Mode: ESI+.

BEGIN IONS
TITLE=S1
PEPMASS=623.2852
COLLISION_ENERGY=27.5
623.2848 999 C36H39N4O6+ precursor
563.2639 112 C34H35N4O4+
605.2754 94 C36H37N4O5+
533.2546 74 C33H33N4O3+
445.1978 60
447.2182 49
458.2086 49 C27H28N3O4+
459.2167 49
433.2006 46 C27H29O5+
545.2543 41 C34H33N4O3+
518.2305 37 C29H32N3O6+
446.2099 34
460.2268 29 C32H30NO2+
419.2258 28 C30H29NO+•
431.1763 26 C29H23N2O2+
477.2276 21
444.1877 17
473.2370 16 C33H31NO2+•
535.2744 16 C35H37NO4+•
403.1939 15 C29H25NO+•
417.2175 15 C26H29N2O3+
430.1702 15
405.2118 14
463.2117 14
475.2055 14 C34H25N3+•
505.2260 14 C33H31NO4+•
532.2485 12 C35H34NO4+
417.1685 11
END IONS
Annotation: Ion formula probably C36H39N4O6+. (p = 0.63).

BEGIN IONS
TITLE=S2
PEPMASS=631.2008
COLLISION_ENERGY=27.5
303.0492 999 C15H11O7+
121.1012 838 C9H13+
93.0702 819 C7H9+
167.1064 155 C10H15O2+
599.2487 153
149.0958 145 C10H13O+
91.0546 132 C7H7+
79.0548 126 C6H7+
107.0857 118 C8H11+
75.0446 88 C3H7O2+
81.0340 83 C5H5O+
69.0341 70 C4H5O+
105.0701 70 C8H9+
81.0704 66 C6H9+
119.0855 62 C9H11+
111.0805 61 C7H11O+
95.0494 58 C6H7O+
311.1482 58 C16H23O6+
204.0651 57
57.0342 54 C3H5O+
293.1371 54
229.0490 46 C13H9O4+
97.0287 43 C5H5O2+
109.0286 43 C6H5O2+
139.1115 41 C9H15O+
131.0852 40 C10H11+
85.0288 39
400.1642 39
END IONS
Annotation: Tentatively Cypellogin A, CC(C)(O)C1CC=C(C(=O)OCC2OC(Oc3c(-c4ccc(O)c(O)c4)oc4cc(O)cc(O)c4c3=O)C(O)C(O)C2O)CC1 or a related isomer (C31H34O14, [M+H]+). Likely class: Flavonoids. (p = 0.52).
Structure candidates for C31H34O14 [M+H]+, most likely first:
- Cypellogin A, CC(C)(O)C1CC=C(C(=O)OCC2OC(Oc3c(-c4ccc(O)c(O)c4)oc4cc(O)cc(O)c4c3=O)C(O)C(O)C2O)CC1 (0.14)
- C=CC(C)(O)CCC=C(C)C(=O)OCC1OC(Oc2c(-c3ccc(O)c(O)c3)oc3cc(O)cc(O)c3c2=O)C(O)C(O)C1O (in silico) (0.05)
- other (0.81)

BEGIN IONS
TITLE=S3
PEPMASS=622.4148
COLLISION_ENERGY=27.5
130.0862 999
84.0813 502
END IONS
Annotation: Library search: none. Tentative formulas, best first: C31H60NO11+ (62% of fragment height). Low-mass fragments fit 130.0862 C6H12NO2+, 84.0813 C5H10N+.

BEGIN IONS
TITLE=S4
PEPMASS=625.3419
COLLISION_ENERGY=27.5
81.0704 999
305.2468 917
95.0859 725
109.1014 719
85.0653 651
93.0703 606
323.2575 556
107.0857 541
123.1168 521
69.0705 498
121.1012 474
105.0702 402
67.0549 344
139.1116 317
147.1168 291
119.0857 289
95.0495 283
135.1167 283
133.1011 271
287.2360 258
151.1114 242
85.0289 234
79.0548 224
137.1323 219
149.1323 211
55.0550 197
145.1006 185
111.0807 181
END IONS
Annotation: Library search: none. Tentative formulas, best first: C29H53O14+ (96% of fragment height). If right, neutral C29H52O14, [M+H]+. Assuming C29H53O14+: peaks explained: 323.2575 C20H35O3+, 305.2468 C20H33O2+, 151.1114 C10H15O+, 149.1323 C11H17+, 147.1168 C11H15+, 145.1006 C11H13+, 139.1116 C9H15O+, 137.1323 C10H17+, 135.1167 C10H15+, 133.1011 C10H13+, 123.1168 C9H15+, 121.1012 C9H13+, 119.0857 C9H11+, 111.0807 C7H11O+, 109.1014 C8H13+, 107.0857 C8H11+, 105.0702 C8H9+, 95.0859 C7H11+, 95.0495 C6H7O+, 93.0703 C7H9+, 85.0653 C5H9O+, 85.0289 C4H5O2+, 81.0704 C6H9+, 79.0548 C6H7+, 69.0705 C5H9+, 67.0549 C5H7+, 55.0550 C4H7+.

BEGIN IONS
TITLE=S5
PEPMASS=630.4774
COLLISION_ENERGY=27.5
89.0601 999 C4H9O2+
133.0858 820 C6H13O3+
57.0706 743 C4H9+
71.0862 671 C5H11+
85.1017 642 C6H13+
177.1119 379 C8H17O4+
415.2525 231
59.0499 150 C3H7O+
87.0446 124 C4H7O2+
199.2053 101 C13H27O+
630.4772 97 C31H68NO11+ precursor
221.1378 86 C10H21O5+
103.0757 74 C5H11O2+
131.0703 70 C6H11O3+
141.1636 68 C10H21+
243.2317 66 C15H31O2+
613.4504 58 C31H65O11+
455.2841 55
99.1170 54 C7H15+
175.0965 45 C8H15O4+
73.0655 39
117.0909 37
283.1743 37
END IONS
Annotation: Tentatively CCCCCCCCCCCOCCOCCOCCOCCOCCOCCOCCOCCOCCOCCO or a related isomer (C31H64O11, [M+NH4]+). Likely class: Organooxygen compounds. (p = 0.58).
Structure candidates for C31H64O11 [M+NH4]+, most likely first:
- CCCCCCCCCCCOCCOCCOCCOCCOCCOCCOCCOCCOCCOCCO (0.58)
- other (0.42)

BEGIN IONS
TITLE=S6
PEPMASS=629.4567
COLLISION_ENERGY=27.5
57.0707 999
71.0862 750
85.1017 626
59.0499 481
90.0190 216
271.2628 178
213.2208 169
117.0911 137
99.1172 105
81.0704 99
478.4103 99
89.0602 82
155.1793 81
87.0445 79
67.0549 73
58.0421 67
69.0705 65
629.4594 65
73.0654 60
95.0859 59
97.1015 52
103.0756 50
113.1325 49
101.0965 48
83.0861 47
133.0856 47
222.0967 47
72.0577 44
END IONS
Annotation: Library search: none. No confident formula. Low-mass fragments fit 155.1793 C11H23+, 117.0911 C6H13O2+, 99.1172 C7H15+, 97.1015 C7H13+, 95.0859 C7H11+, 89.0602 C4H9O2+, 87.0445 C4H7O2+, 85.1017 C6H13+, 81.0704 C6H9+, 73.0654 C4H9O+, 71.0862 C5H11+, 69.0705 C5H9+, 67.0549 C5H7+.

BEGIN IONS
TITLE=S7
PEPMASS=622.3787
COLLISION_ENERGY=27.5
127.0389 999 C6H7O3+
99.0443 603 C5H7O2+
425.2891 549 C24H41O6+
81.0704 470 C6H9+
67.0549 383 C5H7+
109.0286 354 C6H5O2+
97.0287 350 C5H5O2+
81.0340 348 C5H5O+
95.0859 347 C7H11+
69.0342 286 C4H5O+
145.0493 212 C6H9O4+
263.2367 202 C18H31O+
407.2784 187
85.0289 175 C4H5O2+
109.1013 152 C8H13+
55.0186 142 C3H3O+
69.0705 139 C5H9+
93.0703 128 C7H9+
79.0548 123 C6H7+
371.2574 114
71.0498 109 C4H7O+
55.0551 107 C4H7+
83.0860 107 C6H11+
245.2259 98 C18H29+
107.0856 93 C8H11+
111.0443 93 C6H7O2+
73.0290 92 C3H5O2+
121.1010 89 C9H13+
END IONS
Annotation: Tentatively CCCCCC=CCC=CCCCCCCCC(=O)OCC1OC(OC2OC(CO)C(O)C(O)C2O)C(O)C(O)C1O or a related isomer (C30H52O12, [M+NH4]+). (p = 0.52).
Structure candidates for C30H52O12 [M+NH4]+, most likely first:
- CCCCCC=CCC=CCCCCCCCC(=O)OCC1(OC2OC(CO)C(O)C(O)C2O)OC(CO)C(O)C1O (0.06)
- CCCCCC=CCC=CCCCCCCCC(=O)OCC1OC(OC2(CO)OC(CO)C(O)C2O)C(O)C(O)C1O (0.06)
- CCCCCC=CCC=CCCCCCCCC(=O)OCC1OC(CO)(OC2OC(CO)C(O)C(O)C2O)C(O)C1O (0.03)
- CCCCCC=CCC=CCCCCCCCC(=O)OCC1OC(OC2OC(CO)C(O)C(O)C2O)C(O)C(O)C1O (0.03)
- other (0.82)

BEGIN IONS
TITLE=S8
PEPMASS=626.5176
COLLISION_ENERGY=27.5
57.0706 999 C4H9+
85.1017 663 C6H13+
71.0862 650 C5H11+
59.0499 481 C3H7O+
271.2630 296 C17H35O2+
213.2209 222 C14H29O+
117.0911 166 C6H13O2+
99.1172 149 C7H15+
155.1792 95 C11H23+
89.0602 86
101.0964 66 C6H13O+
113.1326 49 C8H17+
205.1432 38
329.3064 37
87.0445 36
97.1019 36
254.2471 33
END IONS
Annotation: Tentatively CCCCCCCCCCCCCCOCC(C)OCC(C)OCC(C)OCCOCCOCCOCCOCCO or a related isomer (C33H68O9, [M+NH4]+). Likely class: Organooxygen compounds. (p = 0.50).

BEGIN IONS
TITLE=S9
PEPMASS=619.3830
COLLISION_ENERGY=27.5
197.1170 999 C11H17O3+
179.1063 373 C11H15O2+
107.0858 275 C8H11+
133.1011 271 C10H13+
135.1167 246 C10H15+
93.0703 186 C7H9+
105.0701 140 C8H9+
81.0704 136 C6H9+
161.0958 123 C11H13O+
67.0549 101 C5H7+
91.0547 101 C7H7+
79.0549 96 C6H7+
119.0856 92 C9H11+
95.0859 90 C7H11+
387.2520 85 C24H35O4+
369.2421 77 C24H33O3+
405.2617 63
55.0550 60 C4H7+
109.1013 58 C8H13+
69.0341 55 C4H5O+
261.2213 55 C18H29O+
121.1013 53 C9H13+
145.1011 53 C11H13+
81.0340 51 C5H5O+
131.0855 48 C10H11+
95.0495 47 C6H7O+
87.0445 40 C4H7O2+
121.0648 39
END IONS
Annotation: Ion formula probably C35H55O9+. (p = 0.83).

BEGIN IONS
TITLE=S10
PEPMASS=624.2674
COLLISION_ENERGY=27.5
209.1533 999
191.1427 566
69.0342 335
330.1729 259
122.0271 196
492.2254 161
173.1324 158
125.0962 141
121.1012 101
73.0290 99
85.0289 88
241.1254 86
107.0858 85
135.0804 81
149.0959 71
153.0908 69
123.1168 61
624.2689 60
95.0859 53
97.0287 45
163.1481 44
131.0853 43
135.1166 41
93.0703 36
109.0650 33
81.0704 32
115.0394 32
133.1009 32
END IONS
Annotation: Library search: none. No confident formula. Neutral losses: C5H8O4 to 492.2254. Low-mass fragments fit 173.1324 C13H17+, 149.0959 C10H13O+, 135.0804 C9H11O+, 125.0962 C8H13O+, 123.1168 C9H15+, 121.1012 C9H13+, 107.0858 C8H11+, 95.0859 C7H11+, 85.0289 C4H5O2+, 73.0290 C3H5O2+, 69.0342 C4H5O+.

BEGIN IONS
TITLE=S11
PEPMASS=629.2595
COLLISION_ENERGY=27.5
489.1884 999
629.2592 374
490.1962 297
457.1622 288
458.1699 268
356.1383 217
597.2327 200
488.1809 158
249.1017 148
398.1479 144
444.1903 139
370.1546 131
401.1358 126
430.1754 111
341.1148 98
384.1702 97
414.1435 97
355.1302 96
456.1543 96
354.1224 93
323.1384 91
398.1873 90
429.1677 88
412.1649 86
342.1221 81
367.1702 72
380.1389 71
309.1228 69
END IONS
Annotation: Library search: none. Tentative formulas, best first: C34H37N4O8+ (100% of fragment height).

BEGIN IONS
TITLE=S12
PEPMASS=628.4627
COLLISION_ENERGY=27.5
57.0707 999 C4H9+
71.0862 734 C5H11+
85.1017 634 C6H13+
103.0393 377 C4H7O3+
628.4642 315 C31H66NO11+ precursor
59.0499 293 C3H7O+
89.0603 220 C4H9O2+
81.0705 187 C6H9+
213.2209 175 C14H29O+
67.0550 153 C5H7+
133.0858 148 C6H13O3+
79.0549 139 C6H7+
95.0860 129 C7H11+
93.0703 122 C7H9+
99.1171 115 C7H15+
341.1800 110 C14H29O9+
610.4559 109
105.0702 106 C8H9+
55.0551 103 C4H7+
91.0548 95 C7H7+
155.1793 94 C11H23+
69.0706 88 C5H9+
107.0856 88 C8H11+
87.0447 87 C4H7O2+
119.0858 73 C9H11+
275.2012 68 C18H27O2+
235.1181 62 C10H19O6+
145.1009 61 C11H13+
END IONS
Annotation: Ion formula probably C31H66NO11+. This spectrum alone may not be enough to confirm it. (p = 0.64).

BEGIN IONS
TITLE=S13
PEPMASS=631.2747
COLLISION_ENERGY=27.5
599.2488 999 C33H35N4O7+
581.2385 384 C33H33N4O6+
458.1703 299 C26H24N3O5+
287.1383 296 C16H19N2O3+
400.1648 278 C24H22N3O3+
204.0653 275 C11H10NO3+
313.1174 275 C17H17N2O4+
327.1338 227 C18H19N2O4+
399.1569 225 C21H23N2O6+
295.1073 204 C17H15N2O3+
122.0601 201 C7H8NO+
269.1278 165 C16H17N2O2+
227.1175 146 C14H15N2O+
345.1440 146 C18H21N2O5+
459.1774 142 C23H27N2O8+
398.1489 132 C24H20N3O3+
331.1288 127 C17H19N2O5+
267.1125 123 C16H15N2O2+
384.1325 119 C20H20N2O6+•
172.0391 118 C10H6NO2+
271.1072 88 C15H15N2O3+
631.2729 85 C34H39N4O8+ precursor
283.1072 80 C16H15N2O3+
225.1021 79 C14H13N2O+
174.0549 78 C10H8NO2+
331.1682 76
191.0574 75 C8H7N4O2+
490.1964 72 C27H28N3O6+
END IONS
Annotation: Tentatively C=CC1=C(C)C(=Cc2[nH]c(C3c4[nH]c(CC5NC(=O)C(C)=C5CCO)c(C)c4C(=O)C3C(=O)OC)c(CCC(=O)O)c2C)NC1=O or a related isomer (C34H38N4O8, [M+H]+). Likely class: Tetrapyrroles and derivatives. (p = 0.51).
Structure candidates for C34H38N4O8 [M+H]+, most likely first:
- C=CC1=C(C)C(=Cc2[nH]c(C3c4[nH]c(CC5NC(=O)C(C)=C5CCO)c(C)c4C(=O)C3C(=O)OC)c(CCC(=O)O)c2C)NC1=O (0.38)
- C=CC1=C(C)C(c2[nH]c(C3c4[nH]c(Cc5[nH]c(C=O)c(C)c5CCO)c(C)c4C(=O)C3C(=O)OC)c(CCC(=O)O)c2C)NC1=O (0.06)
- other (0.56)

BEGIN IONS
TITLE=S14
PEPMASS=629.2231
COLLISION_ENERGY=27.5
629.2218 999 C33H33N4O9+ precursor
569.2019 877 C31H29N4O7+
541.2075 435 C30H29N4O6+
441.1922 427
597.1963 319 C32H29N4O8+
467.1714 271 C27H23N4O4+
453.1532 253
468.1780 215 C24H26N3O7+
439.1354 207
496.1703 152 C25H26N3O8+
425.1614 148
601.2280 143 C32H33N4O8+
469.1861 122
570.2053 116
426.1678 109
481.1447 108
440.1909 80
454.1556 72
513.2177 67
411.1445 66
412.1513 54 C21H22N3O6+
500.2066 54 C30H30NO6+
413.1603 53
542.2104 53
442.1955 51
428.1855 43 C27H26NO4+
598.1987 43
452.1425 40
END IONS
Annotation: Ion formula probably C33H33N4O9+. (p = 0.59).

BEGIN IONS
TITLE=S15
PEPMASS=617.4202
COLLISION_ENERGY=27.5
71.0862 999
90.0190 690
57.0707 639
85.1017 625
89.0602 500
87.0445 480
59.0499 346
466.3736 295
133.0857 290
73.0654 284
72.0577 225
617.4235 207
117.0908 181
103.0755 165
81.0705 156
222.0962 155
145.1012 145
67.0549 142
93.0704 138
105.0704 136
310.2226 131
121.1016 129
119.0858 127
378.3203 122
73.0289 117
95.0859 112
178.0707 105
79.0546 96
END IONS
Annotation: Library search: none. No confident formula. Low-mass fragments fit 145.1012 C11H13+, 133.0857 C6H13O3+, 121.1016 C9H13+, 119.0858 C9H11+, 117.0908 C6H13O2+, 105.0704 C8H9+, 103.0755 C5H11O2+, 95.0859 C7H11+, 93.0704 C7H9+, 89.0602 C4H9O2+, 87.0445 C4H7O2+, 85.1017 C6H13+, 81.0705 C6H9+, 79.0546 C6H7+, 73.0654 C4H9O+, 73.0289 C3H5O2+, 71.0862 C5H11+, 67.0549 C5H7+.

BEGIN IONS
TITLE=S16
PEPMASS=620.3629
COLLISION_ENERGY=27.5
227.1273 999 C12H19O4+
97.1015 893 C7H13+
415.2320 881 C21H35O8+
125.0961 833 C8H13O+
397.2215 596 C21H33O7+
55.0550 543 C4H7+
189.1118 483 C9H17O4+
567.3156 396 C30H47O10+
83.0860 357 C6H11+
585.3258 340 C30H49O11+
153.0907 222 C9H13O2+
107.0857 218 C8H11+
67.0550 184 C5H7+
79.0548 169 C6H7+
81.0704 162 C6H9+
549.3046 135 C30H45O9+
93.0702 83 C7H9+
135.0802 83 C9H11O+
379.2100 83
69.0705 80 C5H9+
245.1383 79 C12H21O5+
69.0342 77 C4H5O+
55.0186 57 C3H3O+
143.1064 52 C8H15O2+
171.1010 52 C9H15O3+
109.1010 44 C8H13+
83.0497 41 C5H7O+
85.0288 37
END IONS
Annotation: Ion formula probably C30H54NO12+.

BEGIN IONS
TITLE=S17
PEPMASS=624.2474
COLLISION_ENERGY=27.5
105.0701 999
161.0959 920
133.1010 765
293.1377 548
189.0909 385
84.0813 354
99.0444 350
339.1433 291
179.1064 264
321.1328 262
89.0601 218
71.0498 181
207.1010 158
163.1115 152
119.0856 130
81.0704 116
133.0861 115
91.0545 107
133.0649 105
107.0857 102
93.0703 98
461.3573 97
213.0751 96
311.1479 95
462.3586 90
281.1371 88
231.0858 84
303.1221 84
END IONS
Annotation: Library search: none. Tentative formulas, best first: C26H42NO16+ (100% of fragment height). Assuming C26H42NO16+: fragments: 339.1433 C17H23O7+, 321.1328 C17H21O6+, 303.1221 C17H19O5+, 293.1377 C16H21O5+, 231.0858 C10H15O6+, 213.0751 C10H13O5+, 207.1010 C12H15O3+, 189.0909 C12H13O2+, 179.1064 C11H15O2+, 163.1115 C11H15O+, 161.0959 C11H13O+, 133.1010 C10H13+, 133.0861 C6H13O3+, 133.0649 C9H9O+, 119.0856 C9H11+, 107.0857 C8H11+, 105.0701 C8H9+, 99.0444 C5H7O2+, 93.0703 C7H9+, 91.0545 C7H7+, 89.0601 C4H9O2+, 81.0704 C6H9+, 71.0498 C4H7O+.

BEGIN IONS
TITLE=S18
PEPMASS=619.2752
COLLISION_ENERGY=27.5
452.2173 999 C25H30N3O5+
311.1384 668 C18H19N2O3+
164.0704 644 C9H10NO2+
279.1122 495 C17H15N2O2+
601.2643 443 C33H37N4O7+
136.0755 367 C8H10NO+
313.1533 359 C15H23NO6+•
339.1333 354 C19H19N2O4+
460.1857 324 C26H26N3O5+
297.1227 290 C17H17N2O3+
337.1175 253 C19H17N2O4+
478.1966 250 C26H28N3O6+
287.1386 244 C16H19N2O3+
140.0704 223 C7H10NO2+
166.0860 207 C9H12NO2+
148.0755 200 C9H10NO+
239.1174 180 C15H15N2O+
265.1332 165 C17H17N2O+
122.0601 147 C7H8NO+
309.1227 143 C18H17N2O3+
575.2845 142
251.1171 120
176.0704 102 C10H10NO2+
312.1458 102
338.1250 97 C16H20NO7+
271.1434 90 C16H19N2O2+
238.1093 86
253.1331 84 C16H17N2O+
END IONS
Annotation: Ion formula probably C33H39N4O8+. (p = 0.59).

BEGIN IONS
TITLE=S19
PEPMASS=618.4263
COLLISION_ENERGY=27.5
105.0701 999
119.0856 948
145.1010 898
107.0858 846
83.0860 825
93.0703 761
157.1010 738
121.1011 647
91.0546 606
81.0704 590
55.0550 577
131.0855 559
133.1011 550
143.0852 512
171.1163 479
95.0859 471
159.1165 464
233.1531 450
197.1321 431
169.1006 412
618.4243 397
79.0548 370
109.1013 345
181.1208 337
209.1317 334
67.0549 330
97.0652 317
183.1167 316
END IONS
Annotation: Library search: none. No confident formula. Low-mass fragments fit 159.1165 C12H15+, 157.1010 C12H13+, 145.1010 C11H13+, 143.0852 C11H11+, 133.1011 C10H13+, 131.0855 C10H11+, 121.1011 C9H13+, 119.0856 C9H11+, 109.1013 C8H13+, 107.0858 C8H11+, 105.0701 C8H9+, 97.0652 C6H9O+, 95.0859 C7H11+, 93.0703 C7H9+, 91.0546 C7H7+, 83.0860 C6H11+, 81.0704 C6H9+, 79.0548 C6H7+.

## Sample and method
Source given for the study: Pithecellobium dulce
Instrument: Q Exactive
Project: Reference metabolome of Pithecellobium dulce, several tissues, redundant spectra removed
